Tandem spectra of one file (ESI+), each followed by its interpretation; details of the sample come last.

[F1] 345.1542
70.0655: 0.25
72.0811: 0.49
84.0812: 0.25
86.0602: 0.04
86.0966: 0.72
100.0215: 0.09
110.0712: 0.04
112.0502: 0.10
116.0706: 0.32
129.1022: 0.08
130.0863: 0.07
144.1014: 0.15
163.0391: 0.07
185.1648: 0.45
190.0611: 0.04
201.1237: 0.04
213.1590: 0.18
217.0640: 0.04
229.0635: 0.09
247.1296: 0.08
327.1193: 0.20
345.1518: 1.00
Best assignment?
Ranked ion formulas (unconfirmed): C17H21N4O4+ (87% of fragment height). Fragments with one fitting formula: 116.0706 C5H10NO2+, 112.0502 C4H6N3O+, 110.0712 C5H8N3+, 86.0966 C5H12N+, 86.0602 C4H8NO+, 84.0812 C5H10N+, 72.0811 C4H10N+, 70.0655 C4H8N+. Possible markers: 86.0966 (leucine or isoleucine immonium), 84.0812 (lysine or pipecolate immonium), 70.0655 (proline immonium). tR 0.7 min.

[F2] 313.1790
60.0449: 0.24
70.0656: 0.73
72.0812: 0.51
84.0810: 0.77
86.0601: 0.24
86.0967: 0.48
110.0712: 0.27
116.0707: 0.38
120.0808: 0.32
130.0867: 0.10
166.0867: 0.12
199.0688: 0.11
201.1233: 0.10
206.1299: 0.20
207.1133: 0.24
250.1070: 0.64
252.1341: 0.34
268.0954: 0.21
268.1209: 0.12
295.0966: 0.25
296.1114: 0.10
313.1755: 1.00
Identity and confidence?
Neutral losses: C2H7N to 268.1209. Fragments with one fitting formula: 120.0808 C8H10N+, 110.0712 C5H8N3+, 86.0967 C5H12N+, 86.0601 C4H8NO+, 84.0810 C5H10N+, 72.0812 C4H10N+, 70.0656 C4H8N+, 60.0449 C2H6NO+. Possible markers: 120.0808 (phenylalanine immonium), 110.0712 (histidine immonium), 86.0967 (leucine or isoleucine immonium). tR 0.8 min.

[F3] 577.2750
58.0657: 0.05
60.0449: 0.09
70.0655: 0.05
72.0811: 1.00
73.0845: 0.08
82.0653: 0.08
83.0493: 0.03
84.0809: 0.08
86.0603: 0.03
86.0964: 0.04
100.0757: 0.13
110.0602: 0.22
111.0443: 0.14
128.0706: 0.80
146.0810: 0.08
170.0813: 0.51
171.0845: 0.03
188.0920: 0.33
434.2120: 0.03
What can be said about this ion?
Ranked ion formulas (unconfirmed): C29H41N2O10+ (89% of fragment height). Fragments with one fitting formula: 146.0810 C6H12NO3+, 111.0443 C6H7O2+, 110.0602 C6H8NO+, 84.0809 C5H10N+, 82.0653 C5H8N+, 72.0811 C4H10N+, 60.0449 C2H6NO+. tR 0.6 min.

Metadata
Source: Mus musculus
Instrument: Q Exactive
Study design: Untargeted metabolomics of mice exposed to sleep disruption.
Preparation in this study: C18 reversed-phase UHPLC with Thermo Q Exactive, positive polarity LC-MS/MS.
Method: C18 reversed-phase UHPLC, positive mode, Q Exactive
Strain: C57BL/6N
Treatment: sleep disruption (group not specified)
Data set: ONR MouseStudy
Keywords: Sleep disruption
